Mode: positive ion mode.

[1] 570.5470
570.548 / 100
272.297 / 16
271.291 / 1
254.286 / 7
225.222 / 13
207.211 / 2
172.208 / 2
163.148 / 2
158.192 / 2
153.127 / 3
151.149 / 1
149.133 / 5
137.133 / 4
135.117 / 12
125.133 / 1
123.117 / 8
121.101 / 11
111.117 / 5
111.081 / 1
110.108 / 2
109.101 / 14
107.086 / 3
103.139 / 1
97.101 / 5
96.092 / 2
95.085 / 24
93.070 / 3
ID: Small ions: 163.148 C12H19+, 153.127 C10H17O+, 151.149 C11H19+, 149.133 C11H17+, 137.133 C10H17+, 135.117 C10H15+, 125.133 C9H17+, 123.117 C9H15+, 121.101 C9H13+, 111.117 C8H15+, 111.081 C7H11O+, 109.101 C8H13+, 107.086 C8H11+, 97.101 C7H13+, 95.085 C7H11+, 93.070 C7H9+. Retention 965 s.

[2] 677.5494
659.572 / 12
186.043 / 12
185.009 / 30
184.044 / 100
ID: Ion formula probably C37H76N2O6P+. What was isolated is the M+2 isotope of that ion. Estimated probability 0.63. Retention 961 s.

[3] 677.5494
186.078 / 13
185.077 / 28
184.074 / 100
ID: Ion formula probably C37H76N2O6P+. What was isolated is the M+2 isotope of that ion. Estimated probability 0.58. Retention 961 s.

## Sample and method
Organism: Homo sapiens
MS platform: LTQ Velos ETD
This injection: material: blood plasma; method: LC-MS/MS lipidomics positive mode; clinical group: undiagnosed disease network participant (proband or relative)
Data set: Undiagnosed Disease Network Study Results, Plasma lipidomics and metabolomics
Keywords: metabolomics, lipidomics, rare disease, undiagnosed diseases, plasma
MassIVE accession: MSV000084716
